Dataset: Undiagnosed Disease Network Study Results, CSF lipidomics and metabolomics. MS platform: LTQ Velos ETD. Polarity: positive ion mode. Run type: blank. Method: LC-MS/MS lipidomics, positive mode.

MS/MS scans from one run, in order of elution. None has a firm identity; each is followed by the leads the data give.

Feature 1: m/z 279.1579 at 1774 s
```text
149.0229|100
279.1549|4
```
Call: Ion C16H23O4+, likely [M+H]+ of C16H22O4; structure open. Likely class: Benzene and substituted derivatives.
Possible structures for C16H22O4 [M+H]+ (probability): Diisobutyl phthalate, CC(C)COC(=O)c1ccccc1C(=O)OCC(C)C 0.21; Dibutyl phthalate, CCCCOC(=O)c1ccccc1C(=O)OCCCC 0.05; Octyl hydrogen phthalate, CCCCCCCCOC(=O)c1ccccc1C(=O)O 0.04; not listed 0.70
Assigned peaks: 149.0229 C8H5O3+ (loss of C8H18O)

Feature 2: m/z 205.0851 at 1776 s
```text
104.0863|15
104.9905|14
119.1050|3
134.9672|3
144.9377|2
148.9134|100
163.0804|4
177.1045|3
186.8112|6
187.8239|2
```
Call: Ion formula probably C12H13O3+. This scan alone may not settle the call. Some main peaks are unassigned, so the spectrum may be mixed.

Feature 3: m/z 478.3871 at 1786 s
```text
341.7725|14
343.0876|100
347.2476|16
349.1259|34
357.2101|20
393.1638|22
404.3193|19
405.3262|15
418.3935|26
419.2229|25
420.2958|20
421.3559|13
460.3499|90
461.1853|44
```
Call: Ion formula probably C29H52NO4+. This scan alone may not settle the call. Some main peaks are unassigned, so the spectrum may be mixed.

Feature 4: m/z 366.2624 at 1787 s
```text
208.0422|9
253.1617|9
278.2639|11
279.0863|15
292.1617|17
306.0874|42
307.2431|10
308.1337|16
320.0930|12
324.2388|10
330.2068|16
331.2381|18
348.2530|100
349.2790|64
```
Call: Ion formula probably C21H36NO4+. This scan alone may not settle the call. Some main peaks are unassigned, so the spectrum may be mixed.

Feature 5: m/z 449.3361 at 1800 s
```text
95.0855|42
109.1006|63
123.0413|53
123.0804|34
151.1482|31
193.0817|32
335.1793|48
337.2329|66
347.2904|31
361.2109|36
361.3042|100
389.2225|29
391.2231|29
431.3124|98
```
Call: Small ions: 151.1482 C11H19+, 95.0855 C7H11+. No confident formula. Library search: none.

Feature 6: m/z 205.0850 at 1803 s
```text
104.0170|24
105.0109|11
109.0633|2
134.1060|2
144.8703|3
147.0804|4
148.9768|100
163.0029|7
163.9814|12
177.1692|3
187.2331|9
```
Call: Ion formula probably C12H13O3+. This scan alone may not settle the call. Some main peaks are unassigned, so the spectrum may be mixed.

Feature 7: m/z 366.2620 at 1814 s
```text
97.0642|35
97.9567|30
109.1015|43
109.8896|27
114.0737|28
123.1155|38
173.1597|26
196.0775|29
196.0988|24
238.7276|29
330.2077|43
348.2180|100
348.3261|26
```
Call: Ion formula probably C21H36NO4+. This scan alone may not settle the call.

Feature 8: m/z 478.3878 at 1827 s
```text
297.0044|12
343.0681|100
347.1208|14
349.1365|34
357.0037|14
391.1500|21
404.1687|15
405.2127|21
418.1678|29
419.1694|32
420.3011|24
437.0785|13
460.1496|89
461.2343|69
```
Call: Ion formula probably C29H52NO4+. This scan alone may not settle the call. Some main peaks are unassigned, so the spectrum may be mixed.

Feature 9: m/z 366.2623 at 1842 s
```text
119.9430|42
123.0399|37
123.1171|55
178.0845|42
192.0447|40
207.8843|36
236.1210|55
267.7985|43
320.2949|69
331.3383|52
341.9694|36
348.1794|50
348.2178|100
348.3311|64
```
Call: Ion formula probably C21H36NO4+. This scan alone may not settle the call.

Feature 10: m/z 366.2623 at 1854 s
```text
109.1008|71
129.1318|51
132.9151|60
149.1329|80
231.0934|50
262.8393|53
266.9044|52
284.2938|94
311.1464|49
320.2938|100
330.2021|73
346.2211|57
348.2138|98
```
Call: Ion formula probably C21H36NO4+. This scan alone may not settle the call.

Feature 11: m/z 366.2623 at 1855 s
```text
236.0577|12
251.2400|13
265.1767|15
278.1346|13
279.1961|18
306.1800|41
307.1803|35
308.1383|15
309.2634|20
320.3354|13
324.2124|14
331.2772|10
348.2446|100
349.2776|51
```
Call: Ion formula probably C21H36NO4+. This scan alone may not settle the call. Some main peaks are unassigned, so the spectrum may be mixed.

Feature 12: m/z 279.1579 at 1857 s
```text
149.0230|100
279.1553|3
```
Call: Ion C16H23O4+, likely [M+H]+ of C16H22O4; structure open. Likely class: Benzene and substituted derivatives.
Possible structures for C16H22O4 [M+H]+ (probability): Dibutyl phthalate, CCCCOC(=O)c1ccccc1C(=O)OCCCC 0.21; Diisobutyl phthalate, CC(C)COC(=O)c1ccccc1C(=O)OCC(C)C 0.05; Octyl hydrogen phthalate, CCCCCCCCOC(=O)c1ccccc1C(=O)O 0.04; not listed 0.70
Assigned peaks: 149.0230 C8H5O3+ (loss of C8H18O)

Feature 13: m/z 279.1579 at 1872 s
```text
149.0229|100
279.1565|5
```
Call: Ion C16H23O4+, likely [M+H]+ of C16H22O4; structure open. Likely class: Benzene and substituted derivatives.
Possible structures for C16H22O4 [M+H]+ (probability): Diisobutyl phthalate, CC(C)COC(=O)c1ccccc1C(=O)OCC(C)C 0.19; Dibutyl phthalate, CCCCOC(=O)c1ccccc1C(=O)OCCCC 0.04; Octyl hydrogen phthalate, CCCCCCCCOC(=O)c1ccccc1C(=O)O 0.04; not listed 0.73
Assigned peaks: 279.1565 C16H23O4+ precursor; 149.0229 C8H5O3+ (loss of C8H18O)

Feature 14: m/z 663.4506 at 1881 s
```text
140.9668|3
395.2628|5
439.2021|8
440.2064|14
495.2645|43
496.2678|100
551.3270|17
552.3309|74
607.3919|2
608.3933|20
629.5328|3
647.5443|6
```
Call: The ion is C42H64O4P+.

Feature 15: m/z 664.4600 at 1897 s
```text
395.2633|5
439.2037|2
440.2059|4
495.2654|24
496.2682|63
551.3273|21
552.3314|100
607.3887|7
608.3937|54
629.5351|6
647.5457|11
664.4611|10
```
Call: Tentative formulas, best first: C41H62NO6+ (81% of fragment height). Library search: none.
